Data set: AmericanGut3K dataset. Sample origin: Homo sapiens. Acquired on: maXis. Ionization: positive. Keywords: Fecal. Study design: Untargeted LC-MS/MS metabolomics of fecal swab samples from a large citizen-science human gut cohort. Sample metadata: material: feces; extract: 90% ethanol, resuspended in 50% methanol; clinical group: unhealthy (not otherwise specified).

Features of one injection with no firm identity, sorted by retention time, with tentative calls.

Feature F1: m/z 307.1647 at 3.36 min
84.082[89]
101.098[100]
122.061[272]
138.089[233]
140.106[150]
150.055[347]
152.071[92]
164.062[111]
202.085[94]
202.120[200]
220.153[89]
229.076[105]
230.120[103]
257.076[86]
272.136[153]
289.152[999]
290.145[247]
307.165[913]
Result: C16H23N2O4+; most likely C16H22N2O4 as [M+H]+. No structure assigned.
Peaks: 84.082: C5H10N+; 122.061: C7H8NO+; 140.106: C8H14NO+; 150.055: C8H8NO2+; 152.071: C8H10NO2+; 164.062: C13H8+•; 202.085: C12H12NO2+; 289.152: C16H21N2O3+ loss of H2O; 307.165: C16H23N2O4+ (precursor)

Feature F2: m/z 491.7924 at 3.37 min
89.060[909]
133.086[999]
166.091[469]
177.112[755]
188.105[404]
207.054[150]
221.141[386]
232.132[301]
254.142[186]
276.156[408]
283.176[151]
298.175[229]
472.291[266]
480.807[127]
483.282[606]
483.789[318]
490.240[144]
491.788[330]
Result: Fragments with one fitting formula: 133.086 C6H13O3+, 89.060 C4H9O2+. No formula scored well. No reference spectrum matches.

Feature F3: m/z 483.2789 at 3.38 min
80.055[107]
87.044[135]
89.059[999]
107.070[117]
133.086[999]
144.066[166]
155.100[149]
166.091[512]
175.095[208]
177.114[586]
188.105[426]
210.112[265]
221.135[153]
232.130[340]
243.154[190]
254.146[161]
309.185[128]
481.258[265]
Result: Fragments with one fitting formula: 133.086 C6H13O3+, 107.070 C4H11O3+, 89.059 C4H9O2+, 87.044 C4H7O2+. No formula scored well. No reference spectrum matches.

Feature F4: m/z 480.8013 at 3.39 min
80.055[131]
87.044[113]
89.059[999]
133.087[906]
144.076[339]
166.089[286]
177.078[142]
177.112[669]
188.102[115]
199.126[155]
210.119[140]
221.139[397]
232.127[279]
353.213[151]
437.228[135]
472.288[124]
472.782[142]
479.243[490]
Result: Fragments with one fitting formula: 144.076 C5H10N3O2+, 89.059 C4H9O2+, 87.044 C4H7O2+. No formula scored well. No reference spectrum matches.

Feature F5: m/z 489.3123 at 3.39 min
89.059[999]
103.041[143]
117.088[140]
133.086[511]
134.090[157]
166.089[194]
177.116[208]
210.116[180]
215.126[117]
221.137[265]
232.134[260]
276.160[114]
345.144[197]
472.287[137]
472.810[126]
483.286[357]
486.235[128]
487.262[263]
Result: Precursor loses NH3 to 472.287. Fragments with one fitting formula: 133.086 C6H13O3+, 89.059 C4H9O2+. No formula scored well. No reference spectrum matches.

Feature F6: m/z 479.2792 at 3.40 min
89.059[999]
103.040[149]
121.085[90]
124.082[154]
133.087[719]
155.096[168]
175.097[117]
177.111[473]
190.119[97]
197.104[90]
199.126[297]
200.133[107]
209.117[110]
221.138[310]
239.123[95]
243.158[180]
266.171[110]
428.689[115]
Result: Fragments with one fitting formula: 133.087 C6H13O3+, 121.085 C5H13O3+, 89.059 C4H9O2+. No formula scored well. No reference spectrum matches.

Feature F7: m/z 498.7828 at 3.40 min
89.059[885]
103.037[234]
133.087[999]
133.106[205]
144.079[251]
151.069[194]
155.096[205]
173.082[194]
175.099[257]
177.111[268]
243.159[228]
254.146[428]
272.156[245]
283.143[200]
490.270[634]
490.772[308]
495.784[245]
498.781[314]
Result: Fragments with one fitting formula: 133.087 C6H13O3+, 89.059 C4H9O2+. No formula scored well. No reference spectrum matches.

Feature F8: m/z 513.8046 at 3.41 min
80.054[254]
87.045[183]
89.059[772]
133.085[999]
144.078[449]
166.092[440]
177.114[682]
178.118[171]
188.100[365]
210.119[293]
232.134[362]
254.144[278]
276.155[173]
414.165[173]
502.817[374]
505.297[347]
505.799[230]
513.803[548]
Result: Fragments with one fitting formula: 89.059 C4H9O2+, 87.045 C4H7O2+. No formula scored well. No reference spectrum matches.

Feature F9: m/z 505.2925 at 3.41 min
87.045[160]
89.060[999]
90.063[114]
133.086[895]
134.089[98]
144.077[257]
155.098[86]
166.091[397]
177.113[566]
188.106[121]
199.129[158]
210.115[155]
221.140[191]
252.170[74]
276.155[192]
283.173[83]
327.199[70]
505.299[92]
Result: Fragments with one fitting formula: 133.086 C6H13O3+, 89.060 C4H9O2+, 87.045 C4H7O2+. No formula scored well. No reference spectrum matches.

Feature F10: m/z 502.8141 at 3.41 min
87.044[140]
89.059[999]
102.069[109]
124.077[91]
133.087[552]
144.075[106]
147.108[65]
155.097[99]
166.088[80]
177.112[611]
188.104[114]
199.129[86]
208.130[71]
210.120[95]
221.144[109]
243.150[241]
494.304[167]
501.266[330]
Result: Fragments with one fitting formula: 133.087 C6H13O3+, 89.059 C4H9O2+, 87.044 C4H7O2+. No formula scored well. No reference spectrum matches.

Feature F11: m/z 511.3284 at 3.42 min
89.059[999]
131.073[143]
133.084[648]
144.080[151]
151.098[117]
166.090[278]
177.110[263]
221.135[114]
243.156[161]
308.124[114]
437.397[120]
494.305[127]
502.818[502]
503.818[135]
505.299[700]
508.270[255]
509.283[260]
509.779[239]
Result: Best ion formula, uncertain: C28H47O8+. A better scan would help confirm this. Much of the strong signal is not assigned to this ion.

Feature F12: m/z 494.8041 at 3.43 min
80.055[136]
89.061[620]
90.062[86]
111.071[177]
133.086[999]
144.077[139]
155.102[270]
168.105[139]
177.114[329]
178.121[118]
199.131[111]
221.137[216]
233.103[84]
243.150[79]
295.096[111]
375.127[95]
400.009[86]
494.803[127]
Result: Fragments with one fitting formula: 133.086 C6H13O3+. No formula scored well. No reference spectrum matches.

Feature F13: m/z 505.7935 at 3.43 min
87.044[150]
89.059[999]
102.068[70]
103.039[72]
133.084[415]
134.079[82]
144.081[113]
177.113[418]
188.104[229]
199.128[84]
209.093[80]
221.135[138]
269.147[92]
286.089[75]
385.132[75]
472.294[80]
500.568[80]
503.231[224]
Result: Fragments with one fitting formula: 144.081 C10H10N+, 103.039 C4H7O3+, 89.059 C4H9O2+, 87.044 C4H7O2+. No formula scored well. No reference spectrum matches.

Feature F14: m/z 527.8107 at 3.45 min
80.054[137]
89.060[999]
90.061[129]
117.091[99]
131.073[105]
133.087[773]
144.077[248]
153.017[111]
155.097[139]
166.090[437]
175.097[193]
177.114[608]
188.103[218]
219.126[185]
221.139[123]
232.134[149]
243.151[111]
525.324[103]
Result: Fragments with one fitting formula: 133.087 C6H13O3+, 89.060 C4H9O2+. No formula scored well. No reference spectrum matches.

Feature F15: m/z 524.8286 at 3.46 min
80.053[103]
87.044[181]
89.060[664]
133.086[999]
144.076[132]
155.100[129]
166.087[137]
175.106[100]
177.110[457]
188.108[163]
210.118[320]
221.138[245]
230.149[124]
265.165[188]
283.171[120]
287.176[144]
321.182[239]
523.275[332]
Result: Fragments with one fitting formula: 144.076 C5H10N3O2+, 89.060 C4H9O2+, 87.044 C4H7O2+. No formula scored well. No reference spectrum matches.
